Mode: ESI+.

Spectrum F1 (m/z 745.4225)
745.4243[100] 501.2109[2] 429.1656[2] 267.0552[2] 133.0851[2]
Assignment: Tentative composition C32H66NaO17+. This ion alone may not settle the call. Retention time: 3.6 min.

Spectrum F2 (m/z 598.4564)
407.0622[47] 389.0617[12] 371.0865[11] 337.1124[15] 283.1443[11] 267.0612[19] 215.1569[11] 158.1259[11] 157.1231[100](C9H17O2+) 115.0766[21](C6H11O2+) 99.0802[18](C6H11O+)
Assignment: Tentative composition C30H64NO10+. This ion alone may not settle the call. (p = 0.82). Retention time: 6.7 min.

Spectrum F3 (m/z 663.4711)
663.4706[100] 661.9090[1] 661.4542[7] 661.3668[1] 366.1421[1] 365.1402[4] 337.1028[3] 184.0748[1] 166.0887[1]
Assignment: Tentative composition C33H68NaO11+. This ion alone may not settle the call. Retention time: 7.2 min.

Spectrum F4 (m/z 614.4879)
614.4886[29](C31H68NO10+ precursor) 598.4647[9] 597.4605[48](C31H65O10+) 415.2516[21](C18H39O10+) 337.1066[13] 315.2940[11] 271.2649[13](C17H35O2+) 221.1384[17](C10H21O5+) 183.2105[20](C13H27+) 178.1158[10] 177.1121[58](C8H17O4+) 175.0970[10](C8H15O4+) 133.0861[100](C6H13O3+) 127.1482[14](C9H19+) 113.1331[11](C8H17+) 90.0637[10] 89.0611[53](C4H9O2+) 85.1015[15](C6H13+)
Assignment: Tentatively CCCCCCCCCCCCCOCCOCCOCCOCCOCCOCCOCCOCCOCCO or a related isomer (C31H64O10, [M+NH4]+). (p = 0.51). Retention time: 7.4 min.
Possible structures for C31H64O10 [M+NH4]+ (probability): CCCCCCCCCCCCCOCCOCCOCCOCCOCCOCCOCCOCCOCCO (37%); CC(C)CCCCCCCCCCOCCOCCOCCOCCOCCOCCOCCOCCOCCO (6%); CCCCCCCCCCC(C)COCCOCCOCCOCCOCCOCCOCCOCCOCCO (4%); none of these (53%)

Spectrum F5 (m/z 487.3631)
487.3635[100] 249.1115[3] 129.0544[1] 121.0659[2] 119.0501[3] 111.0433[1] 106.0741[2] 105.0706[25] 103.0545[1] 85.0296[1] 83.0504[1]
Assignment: Formula candidates: C27H51O7+ (score 0.66, explains 92%). The first would be C27H50O7 as [M+H]+. Under C27H51O7+: fragments: 249.1115 C14H17O4+, 129.0544 C6H9O3+, 121.0659 C8H9O+, 119.0501 C8H7O+, 105.0706 C8H9+. Retention time: 7.7 min.

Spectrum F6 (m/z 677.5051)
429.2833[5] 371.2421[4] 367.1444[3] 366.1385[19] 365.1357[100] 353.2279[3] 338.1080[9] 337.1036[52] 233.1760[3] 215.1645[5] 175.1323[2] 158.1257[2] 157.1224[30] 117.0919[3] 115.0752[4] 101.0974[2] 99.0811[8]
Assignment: Formula candidates: C37H74O8P+ (score 0.10, explains 95%). Retention time: 9.8 min.

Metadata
MS platform: maXis
Run details: run type: blank; method: C18 RP-UPLC maXis Impact positive mode
